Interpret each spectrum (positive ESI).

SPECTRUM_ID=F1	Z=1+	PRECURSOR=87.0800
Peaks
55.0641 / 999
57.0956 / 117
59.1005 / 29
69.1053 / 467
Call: Tentative composition C5H11O+. This scan alone may not settle the call. Some main peaks are unassigned, so the spectrum may be mixed. Retention 14.0 min.

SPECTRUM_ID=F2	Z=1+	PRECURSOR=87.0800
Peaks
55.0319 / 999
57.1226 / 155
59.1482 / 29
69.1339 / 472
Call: Ion formula C5H11O+; adduct and structure open. This scan alone may not settle the call. Some main peaks are unassigned, so the spectrum may be mixed. Retention 14.0 min.

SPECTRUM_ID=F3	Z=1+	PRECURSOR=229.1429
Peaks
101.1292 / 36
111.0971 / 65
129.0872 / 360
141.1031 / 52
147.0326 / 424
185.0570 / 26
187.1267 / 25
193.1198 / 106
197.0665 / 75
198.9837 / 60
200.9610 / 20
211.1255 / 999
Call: Tentative composition C12H21O4+. This scan alone may not settle the call. Some main peaks are unassigned, so the spectrum may be mixed. Retention 14.8 min.

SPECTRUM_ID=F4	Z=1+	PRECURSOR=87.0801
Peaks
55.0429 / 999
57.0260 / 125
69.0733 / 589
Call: Ion formula C5H11O+; adduct and structure open. This scan alone may not settle the call. Some main peaks are unassigned, so the spectrum may be mixed. Retention 14.2 min.

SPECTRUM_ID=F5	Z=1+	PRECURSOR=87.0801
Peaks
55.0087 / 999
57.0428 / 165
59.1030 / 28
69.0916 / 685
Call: Tentative composition C5H11O+. This scan alone may not settle the call. Some main peaks are unassigned, so the spectrum may be mixed. Retention 14.2 min.

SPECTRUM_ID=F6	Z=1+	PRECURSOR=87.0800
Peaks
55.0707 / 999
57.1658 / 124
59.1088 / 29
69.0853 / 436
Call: Tentative composition C5H11O+. This scan alone may not settle the call. Some main peaks are unassigned, so the spectrum may be mixed. Retention 13.9 min.

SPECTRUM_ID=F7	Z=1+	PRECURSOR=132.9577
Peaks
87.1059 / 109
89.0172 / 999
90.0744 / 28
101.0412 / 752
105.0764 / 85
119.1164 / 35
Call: Reads as inorganic or metal-containing ion. This scan alone may not settle the call. Retention 13.9 min.

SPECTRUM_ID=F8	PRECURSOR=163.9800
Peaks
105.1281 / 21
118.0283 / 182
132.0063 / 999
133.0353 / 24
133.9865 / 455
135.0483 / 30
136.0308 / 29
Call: Likely iron adduct ion: FeC6H6NO+. This scan alone may not settle the call. Retention 16.9 min.

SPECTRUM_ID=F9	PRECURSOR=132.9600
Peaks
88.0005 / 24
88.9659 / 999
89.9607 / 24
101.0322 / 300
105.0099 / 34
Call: Reads as inorganic or metal-containing ion. This scan alone may not settle the call. Retention 16.3 min.

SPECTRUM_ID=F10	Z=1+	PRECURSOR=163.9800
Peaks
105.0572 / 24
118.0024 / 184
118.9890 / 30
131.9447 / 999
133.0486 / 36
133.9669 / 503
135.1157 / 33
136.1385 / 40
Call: Reads as inorganic or metal-containing ion. This scan alone may not settle the call. Retention 16.5 min.

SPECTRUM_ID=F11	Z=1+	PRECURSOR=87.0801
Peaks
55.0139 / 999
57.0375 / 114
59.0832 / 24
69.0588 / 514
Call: Tentative composition C5H11O+. This scan alone may not settle the call. Some main peaks are unassigned, so the spectrum may be mixed. Retention 14.1 min.

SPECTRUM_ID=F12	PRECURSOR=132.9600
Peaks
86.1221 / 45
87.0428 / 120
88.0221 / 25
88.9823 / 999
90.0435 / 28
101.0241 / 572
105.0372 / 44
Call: Reads as inorganic or metal-containing ion. This scan alone may not settle the call. Retention 15.1 min.

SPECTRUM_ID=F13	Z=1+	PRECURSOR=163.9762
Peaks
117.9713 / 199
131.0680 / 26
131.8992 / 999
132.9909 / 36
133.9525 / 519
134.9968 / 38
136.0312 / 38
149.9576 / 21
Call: Reads as inorganic or metal-containing ion. This scan alone may not settle the call. Retention 16.6 min.

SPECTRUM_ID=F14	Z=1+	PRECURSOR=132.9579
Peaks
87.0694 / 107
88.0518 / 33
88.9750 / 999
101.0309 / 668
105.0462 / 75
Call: Reads as inorganic or metal-containing ion. This scan alone may not settle the call. Retention 14.4 min.

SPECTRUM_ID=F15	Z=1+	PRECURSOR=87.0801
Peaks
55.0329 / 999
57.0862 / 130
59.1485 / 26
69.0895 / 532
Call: Tentative composition C5H11O+. This scan alone may not settle the call. Some main peaks are unassigned, so the spectrum may be mixed. Retention 14.1 min.

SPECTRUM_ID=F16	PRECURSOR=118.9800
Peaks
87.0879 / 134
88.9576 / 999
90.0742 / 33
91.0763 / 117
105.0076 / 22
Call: Reads as inorganic or metal-containing ion. This scan alone may not settle the call. Retention 14.4 min.

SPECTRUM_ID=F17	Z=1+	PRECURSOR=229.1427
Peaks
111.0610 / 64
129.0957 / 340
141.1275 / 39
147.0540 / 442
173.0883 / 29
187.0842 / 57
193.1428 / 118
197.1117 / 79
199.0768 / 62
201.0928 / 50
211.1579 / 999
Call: Ion formula C12H21O4+; adduct and structure open. This scan alone may not settle the call. Some main peaks are unassigned, so the spectrum may be mixed. Retention 14.0 min.

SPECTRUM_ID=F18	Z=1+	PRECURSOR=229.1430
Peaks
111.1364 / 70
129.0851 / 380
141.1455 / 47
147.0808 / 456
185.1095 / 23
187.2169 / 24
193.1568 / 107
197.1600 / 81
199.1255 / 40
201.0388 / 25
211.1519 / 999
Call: Tentative composition C12H21O4+. This scan alone may not settle the call. Some main peaks are unassigned, so the spectrum may be mixed. Retention 15.2 min.

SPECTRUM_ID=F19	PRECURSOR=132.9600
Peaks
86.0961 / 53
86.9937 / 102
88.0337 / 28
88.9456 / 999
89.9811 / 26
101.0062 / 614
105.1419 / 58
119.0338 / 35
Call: Reads as inorganic or metal-containing ion. This scan alone may not settle the call. Retention 14.4 min.

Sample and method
Acquired on: LTQ Orbitrap Velos (Thermo Scientific)
Run type: pooled QC
Study: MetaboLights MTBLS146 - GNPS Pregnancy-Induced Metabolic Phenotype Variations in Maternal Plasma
Tags: Homo sapiens
